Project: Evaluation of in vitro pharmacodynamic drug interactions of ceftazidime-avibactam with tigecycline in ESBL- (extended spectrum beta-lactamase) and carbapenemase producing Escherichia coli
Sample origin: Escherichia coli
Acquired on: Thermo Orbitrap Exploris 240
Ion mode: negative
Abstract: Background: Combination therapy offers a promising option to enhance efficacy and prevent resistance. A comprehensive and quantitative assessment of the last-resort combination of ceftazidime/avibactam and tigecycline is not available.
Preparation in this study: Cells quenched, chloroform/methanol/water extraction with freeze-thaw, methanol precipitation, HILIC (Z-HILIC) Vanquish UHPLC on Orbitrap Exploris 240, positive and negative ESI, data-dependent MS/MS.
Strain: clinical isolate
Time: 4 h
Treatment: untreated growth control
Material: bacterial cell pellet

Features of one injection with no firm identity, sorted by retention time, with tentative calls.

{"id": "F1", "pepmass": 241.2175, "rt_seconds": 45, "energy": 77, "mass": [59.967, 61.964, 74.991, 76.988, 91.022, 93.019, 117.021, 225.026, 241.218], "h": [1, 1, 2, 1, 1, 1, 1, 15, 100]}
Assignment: Best ion formula, uncertain: C15H29O2-.

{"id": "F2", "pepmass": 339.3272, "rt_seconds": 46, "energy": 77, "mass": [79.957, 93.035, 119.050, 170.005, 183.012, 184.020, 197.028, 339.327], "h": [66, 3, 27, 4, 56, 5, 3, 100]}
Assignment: Best ion formula, uncertain: C22H43O2-. The spectrum may be mixed.

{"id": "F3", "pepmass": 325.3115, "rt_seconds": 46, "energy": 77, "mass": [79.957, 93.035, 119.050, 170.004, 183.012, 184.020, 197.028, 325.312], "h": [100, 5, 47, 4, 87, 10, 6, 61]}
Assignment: Best ion formula, uncertain: C21H41O2-. The spectrum may be mixed.

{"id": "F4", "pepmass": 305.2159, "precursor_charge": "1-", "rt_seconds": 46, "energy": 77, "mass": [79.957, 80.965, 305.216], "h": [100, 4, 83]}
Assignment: [M-H]- of C16H34O3S; probably 1-Hexadecanesulfonic acid, CCCCCCCCCCCCCCCCS(=O)(=O)O or a near isomer.
Ranked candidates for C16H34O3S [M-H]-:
1-Hexadecanesulfonic acid, CCCCCCCCCCCCCCCCS(=O)(=O)O 80%
other 20%

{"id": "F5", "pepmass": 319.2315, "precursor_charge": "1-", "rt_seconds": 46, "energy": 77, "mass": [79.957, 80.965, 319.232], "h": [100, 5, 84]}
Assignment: Likely formula C17H36O3S ([M-H]-, ion C17H35O3S-).
Ranked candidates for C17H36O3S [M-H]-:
heptadecane-1-sulfonic acid, CCCCCCCCCCCCCCCCCS(=O)(=O)O 10%
other 90%
Fragment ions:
80.965 = HO3S-
319.232 = C17H35O3S- precursor

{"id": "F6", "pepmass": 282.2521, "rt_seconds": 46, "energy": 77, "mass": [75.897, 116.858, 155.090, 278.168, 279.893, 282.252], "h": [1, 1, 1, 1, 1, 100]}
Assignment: Best ion formula, uncertain: C18H33O2-. What was isolated is the M+1 isotope of that ion.

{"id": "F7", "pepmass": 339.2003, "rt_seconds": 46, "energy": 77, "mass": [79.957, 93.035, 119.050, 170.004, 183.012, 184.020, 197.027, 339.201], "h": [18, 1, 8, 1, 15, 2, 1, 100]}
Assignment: Reads as calcium adduct ion (CaC13H35N2O3S-).

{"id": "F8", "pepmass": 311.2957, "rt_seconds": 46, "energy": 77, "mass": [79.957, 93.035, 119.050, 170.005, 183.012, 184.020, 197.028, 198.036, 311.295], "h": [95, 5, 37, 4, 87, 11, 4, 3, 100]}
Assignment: Likely formula C20H40O2 ([M-H]-, ion C20H39O2-). The spectrum may be mixed.

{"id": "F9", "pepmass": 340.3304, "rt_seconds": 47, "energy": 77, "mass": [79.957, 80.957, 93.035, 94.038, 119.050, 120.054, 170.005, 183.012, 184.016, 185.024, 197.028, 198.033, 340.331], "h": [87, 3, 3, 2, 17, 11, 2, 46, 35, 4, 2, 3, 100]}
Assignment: Best ion formula, uncertain: C22H43O2-. What was isolated is the M+1 isotope of that ion. The spectrum may be mixed.

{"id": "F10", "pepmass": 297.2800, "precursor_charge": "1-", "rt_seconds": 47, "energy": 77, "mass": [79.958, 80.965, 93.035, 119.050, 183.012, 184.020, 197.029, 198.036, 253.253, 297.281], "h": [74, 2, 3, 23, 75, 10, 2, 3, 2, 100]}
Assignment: Composition C19H37O2-; not identified further. The spectrum may be mixed.

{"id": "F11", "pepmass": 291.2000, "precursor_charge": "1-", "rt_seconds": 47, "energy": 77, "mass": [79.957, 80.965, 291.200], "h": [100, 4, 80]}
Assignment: Likely formula C15H32O3S ([M-H]-, ion C15H31O3S-). Class: Organic sulfonic acids and derivatives.
Ranked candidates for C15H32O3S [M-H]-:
pentadecane-1-sulfonic acid, CCCCCCCCCCCCCCCS(=O)(=O)O 30%
pentadecane-4-sulfonic acid, CCCCCCCCCCCC(CCC)S(=O)(=O)O 3%
other 67%
Fragment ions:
80.965 = HO3S-
291.200 = C15H31O3S- precursor

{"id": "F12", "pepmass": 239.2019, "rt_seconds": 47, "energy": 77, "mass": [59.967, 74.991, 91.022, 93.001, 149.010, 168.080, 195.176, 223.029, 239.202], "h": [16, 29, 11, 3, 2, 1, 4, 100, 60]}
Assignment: Composition C15H27O2-; not identified further. Some main peaks are unassigned, so the spectrum may be mixed.

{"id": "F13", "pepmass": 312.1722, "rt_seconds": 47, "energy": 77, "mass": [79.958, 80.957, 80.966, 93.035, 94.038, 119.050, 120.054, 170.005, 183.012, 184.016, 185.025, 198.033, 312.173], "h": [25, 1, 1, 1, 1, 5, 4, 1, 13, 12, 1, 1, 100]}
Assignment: Likely formula C17H28O3S ([M-H]-, ion C17H27O3S-). Class: Benzene and substituted derivatives. What was isolated is the M+1 isotope of that ion.

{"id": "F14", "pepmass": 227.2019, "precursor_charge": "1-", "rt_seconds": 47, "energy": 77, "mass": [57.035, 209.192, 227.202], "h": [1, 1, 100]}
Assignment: Likely formula C14H28O2 ([M-H]-, ion C14H27O2-). This scan alone may not settle the call.
Ranked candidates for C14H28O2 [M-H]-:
Undecanal propyleneglycol acetal, CCCCCCCCCCC1OCC(C)O1 14%
other 86%
Fragment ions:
57.035 = C3H5O-
209.192 = C14H25O- (H2O lost)
227.202 = C14H27O2- precursor

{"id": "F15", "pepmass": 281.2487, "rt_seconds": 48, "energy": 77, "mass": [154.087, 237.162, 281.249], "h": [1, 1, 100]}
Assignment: Best ion formula, uncertain: C18H33O2-. May be an in-source fragment.

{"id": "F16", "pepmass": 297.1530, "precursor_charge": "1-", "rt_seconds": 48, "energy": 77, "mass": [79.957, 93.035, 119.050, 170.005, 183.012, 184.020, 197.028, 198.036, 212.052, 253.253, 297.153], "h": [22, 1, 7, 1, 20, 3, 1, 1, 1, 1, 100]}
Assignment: Tentatively 4-decan-3-ylbenzenesulfonic acid, CCCCCCCC(CC)c1ccc(S(=O)(=O)O)cc1 or a related isomer (C16H26O3S, [M-H]-).
Ranked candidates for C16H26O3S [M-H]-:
4-decan-3-ylbenzenesulfonic acid, CCCCCCCC(CC)c1ccc(S(=O)(=O)O)cc1 26%
4-decan-5-ylbenzenesulfonic acid, CCCCCC(CCCC)c1ccc(S(=O)(=O)O)cc1 13%
C10-LAS, CCCCCCC(CCC)c1ccc(S(=O)(=O)O)cc1 10%
4-decan-2-ylbenzenesulfonic acid, CCCCCCCCC(C)c1ccc(S(=O)(=O)O)cc1 9%
other 42%
Fragment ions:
93.035 = C6H5O-
119.050 = C8H7O-
183.012 = C8H7O3S-
184.020 = C8H8O3S-•
297.153 = C16H25O3S- precursor

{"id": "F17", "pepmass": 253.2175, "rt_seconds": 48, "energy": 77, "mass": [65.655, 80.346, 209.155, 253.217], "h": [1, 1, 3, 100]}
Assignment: Likely formula C16H30O2 ([M-H]-, ion C16H29O2-). This scan alone may not settle the call.
Fragment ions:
209.155 = C13H21O2- (C3H8 lost)
253.217 = C16H29O2- precursor

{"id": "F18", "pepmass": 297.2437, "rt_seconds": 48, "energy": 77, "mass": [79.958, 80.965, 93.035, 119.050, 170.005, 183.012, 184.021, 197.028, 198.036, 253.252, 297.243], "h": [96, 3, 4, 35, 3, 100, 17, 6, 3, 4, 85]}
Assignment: Likely formula C18H34O3 ([M-H]-, ion C18H33O3-). The spectrum may be mixed.

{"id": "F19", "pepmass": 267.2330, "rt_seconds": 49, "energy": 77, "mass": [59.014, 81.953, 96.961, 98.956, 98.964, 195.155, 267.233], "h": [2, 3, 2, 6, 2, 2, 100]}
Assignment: Composition C17H31O2-; not identified further. May be an in-source fragment.

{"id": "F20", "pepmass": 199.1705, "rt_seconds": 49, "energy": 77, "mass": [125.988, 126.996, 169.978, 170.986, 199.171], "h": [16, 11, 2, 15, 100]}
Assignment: Composition C12H23O2-; not identified further.

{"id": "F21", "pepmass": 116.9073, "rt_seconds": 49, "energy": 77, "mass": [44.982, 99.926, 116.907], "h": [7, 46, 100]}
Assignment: Composition CCl3-; not identified further. This scan alone may not settle the call.

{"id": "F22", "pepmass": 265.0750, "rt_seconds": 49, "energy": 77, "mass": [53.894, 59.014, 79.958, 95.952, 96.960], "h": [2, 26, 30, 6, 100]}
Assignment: Best ion formula, uncertain: C10H17O6S-.
Fragment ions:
59.014 = C2H3O2-
96.960 = HO4S-

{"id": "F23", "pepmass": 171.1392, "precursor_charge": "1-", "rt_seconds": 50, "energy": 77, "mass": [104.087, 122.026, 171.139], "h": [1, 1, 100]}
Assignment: Composition C10H19O2-; not identified further. This scan alone may not settle the call.

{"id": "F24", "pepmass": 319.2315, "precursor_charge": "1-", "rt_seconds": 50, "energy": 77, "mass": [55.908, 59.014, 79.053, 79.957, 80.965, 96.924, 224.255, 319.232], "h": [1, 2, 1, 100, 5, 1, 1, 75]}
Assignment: Likely formula C17H36O3S ([M-H]-, ion C17H35O3S-). This scan alone may not settle the call.
Fragment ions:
80.965 = HO3S-
319.232 = C17H35O3S- precursor

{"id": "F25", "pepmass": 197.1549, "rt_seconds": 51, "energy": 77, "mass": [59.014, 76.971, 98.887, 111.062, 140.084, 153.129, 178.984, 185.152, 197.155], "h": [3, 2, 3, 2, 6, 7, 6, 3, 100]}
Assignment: Composition C12H21O2-; not identified further. This scan alone may not settle the call.

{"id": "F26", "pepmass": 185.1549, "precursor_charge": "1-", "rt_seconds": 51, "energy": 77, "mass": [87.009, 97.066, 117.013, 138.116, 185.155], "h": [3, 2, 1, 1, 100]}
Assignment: Likely formula C11H22O2 ([M-H]-, ion C11H21O2-).

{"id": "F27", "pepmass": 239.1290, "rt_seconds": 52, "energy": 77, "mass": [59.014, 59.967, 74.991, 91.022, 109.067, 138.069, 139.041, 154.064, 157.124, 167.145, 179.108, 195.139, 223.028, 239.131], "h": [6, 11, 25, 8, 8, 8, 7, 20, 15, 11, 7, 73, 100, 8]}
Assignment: Likely formula C13H20O4 ([M-H]-, ion C13H19O4-).

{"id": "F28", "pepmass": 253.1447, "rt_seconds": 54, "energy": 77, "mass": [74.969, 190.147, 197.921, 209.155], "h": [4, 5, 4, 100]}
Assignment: Likely formula C14H22O4 ([M-H]-, ion C14H21O4-).
Ranked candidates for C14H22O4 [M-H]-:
C=C1C(=O)OC(CCCCCCCC)C1C(=O)O 14%
other 86%
Fragment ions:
209.155 = C13H21O2- (CO2 lost)

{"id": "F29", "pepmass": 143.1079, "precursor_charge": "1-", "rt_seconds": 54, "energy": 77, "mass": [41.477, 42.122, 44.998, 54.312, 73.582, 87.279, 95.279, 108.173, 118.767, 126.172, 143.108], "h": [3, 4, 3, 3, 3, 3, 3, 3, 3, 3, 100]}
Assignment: Composition C8H15O2-; not identified further. This scan alone may not settle the call.
